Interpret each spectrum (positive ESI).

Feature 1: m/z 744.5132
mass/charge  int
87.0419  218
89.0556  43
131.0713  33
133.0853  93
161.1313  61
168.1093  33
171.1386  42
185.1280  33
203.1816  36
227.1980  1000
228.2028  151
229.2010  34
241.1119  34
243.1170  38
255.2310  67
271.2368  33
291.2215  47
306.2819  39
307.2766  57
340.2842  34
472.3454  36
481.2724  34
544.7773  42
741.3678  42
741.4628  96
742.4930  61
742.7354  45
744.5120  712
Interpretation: Small ions: 161.1313 C12H17+, 87.0419 C4H7O2+. Formula: undetermined. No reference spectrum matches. Observed at 6.7 min.

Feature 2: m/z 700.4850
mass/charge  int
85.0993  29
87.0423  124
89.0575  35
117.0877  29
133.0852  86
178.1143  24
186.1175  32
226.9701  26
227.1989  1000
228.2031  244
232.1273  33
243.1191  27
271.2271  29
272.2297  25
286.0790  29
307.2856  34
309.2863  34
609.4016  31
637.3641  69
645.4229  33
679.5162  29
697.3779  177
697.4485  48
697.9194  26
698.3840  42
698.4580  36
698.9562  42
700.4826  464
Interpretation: Fragments: 227.1989 C14H27O2+, 133.0852 C6H13O3+, 87.0423 C4H7O2+. Likely CCCCCCCCCCCC(=O)OCCOCCOCCOCCOCCOCCOCCOCCOCCOCCOC(C)=O or a close isomer (C34H66O13, [M+NH4]+). Likely class: Fatty Acyls. Estimated probability 0.74. Observed at 6.7 min.
Ranked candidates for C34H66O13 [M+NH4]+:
74% CCCCCCCCCCCC(=O)OCCOCCOCCOCCOCCOCCOCCOCCOCCOCCOC(C)=O
26% not listed

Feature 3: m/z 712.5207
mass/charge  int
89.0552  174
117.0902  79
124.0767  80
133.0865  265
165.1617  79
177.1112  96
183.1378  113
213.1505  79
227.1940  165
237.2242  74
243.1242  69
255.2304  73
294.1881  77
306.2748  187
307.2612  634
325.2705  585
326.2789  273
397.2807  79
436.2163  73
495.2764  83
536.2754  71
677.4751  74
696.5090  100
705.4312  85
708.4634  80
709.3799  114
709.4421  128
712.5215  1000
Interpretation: Mass differences fit H2O + NH3 to 677.4751. Best ion formula, uncertain: C36H74NO12+. A better scan would help confirm this. Estimated probability 0.81. Observed at 6.7 min.

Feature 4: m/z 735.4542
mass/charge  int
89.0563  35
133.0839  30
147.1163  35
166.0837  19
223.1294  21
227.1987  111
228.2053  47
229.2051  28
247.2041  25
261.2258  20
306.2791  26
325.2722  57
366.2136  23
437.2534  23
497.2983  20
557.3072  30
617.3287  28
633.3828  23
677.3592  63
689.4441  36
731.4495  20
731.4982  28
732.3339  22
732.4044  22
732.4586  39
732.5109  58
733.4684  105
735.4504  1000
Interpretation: Mass differences fit CH2O2 to 689.4441. Best ion formula, uncertain: C35H68NaO14+. Another ion of the same compound would help confirm this. Estimated probability 0.66. Observed at 6.6 min.

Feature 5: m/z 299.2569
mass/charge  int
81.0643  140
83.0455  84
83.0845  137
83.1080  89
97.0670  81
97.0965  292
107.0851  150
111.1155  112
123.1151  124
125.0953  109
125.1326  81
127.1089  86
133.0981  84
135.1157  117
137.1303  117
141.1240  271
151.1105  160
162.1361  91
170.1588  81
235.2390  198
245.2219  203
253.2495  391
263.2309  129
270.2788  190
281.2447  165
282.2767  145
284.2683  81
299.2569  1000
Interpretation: Mass differences fit H2O to 281.2447, CH2O2 to 253.2495, 3 H2O to 245.2219, CH2O2 + H2O to 235.2390. Ion formula C18H35O3+; adduct and structure open. Observed at 6.6 min.

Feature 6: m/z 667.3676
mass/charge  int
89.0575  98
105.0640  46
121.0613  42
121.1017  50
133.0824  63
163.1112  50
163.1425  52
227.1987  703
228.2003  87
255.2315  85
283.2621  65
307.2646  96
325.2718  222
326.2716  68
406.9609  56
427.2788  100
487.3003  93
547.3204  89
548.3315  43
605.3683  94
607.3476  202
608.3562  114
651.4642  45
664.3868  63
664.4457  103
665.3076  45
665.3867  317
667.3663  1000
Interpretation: Mass differences fit C6H12O6 to 487.3003. Small ions: 121.1017 C9H13+, 89.0575 C4H9O2+. Formula: undetermined. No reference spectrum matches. Observed at 6.7 min.

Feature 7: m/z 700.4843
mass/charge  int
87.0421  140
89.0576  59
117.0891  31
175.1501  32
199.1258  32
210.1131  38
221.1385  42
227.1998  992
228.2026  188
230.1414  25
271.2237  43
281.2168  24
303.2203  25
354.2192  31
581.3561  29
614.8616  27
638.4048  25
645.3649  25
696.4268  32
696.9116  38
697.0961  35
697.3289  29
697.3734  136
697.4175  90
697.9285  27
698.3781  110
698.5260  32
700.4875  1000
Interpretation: Small ions: 89.0576 C4H9O2+, 87.0421 C4H7O2+. Formula: undetermined. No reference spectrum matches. Observed at 6.7 min.

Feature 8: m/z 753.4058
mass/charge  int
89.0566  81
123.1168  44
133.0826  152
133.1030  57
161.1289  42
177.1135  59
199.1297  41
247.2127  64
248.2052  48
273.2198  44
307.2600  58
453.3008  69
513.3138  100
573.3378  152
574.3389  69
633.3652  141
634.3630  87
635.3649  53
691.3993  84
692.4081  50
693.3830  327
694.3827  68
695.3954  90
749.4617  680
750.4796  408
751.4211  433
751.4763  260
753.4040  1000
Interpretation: Mass differences fit C2H4O2 to 693.3830, C6H12O6 to 573.3378. Small ions: 123.1168 C9H15+. Formula: undetermined. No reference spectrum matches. Observed at 6.7 min.

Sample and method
Organism or sample type: Homo sapiens
Instrument: maXis
Study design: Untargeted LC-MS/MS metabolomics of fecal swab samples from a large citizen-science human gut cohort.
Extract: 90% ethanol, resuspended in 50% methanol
Clinical group: unhealthy (not otherwise specified)
Material: feces
Title: AmericanGut3K dataset
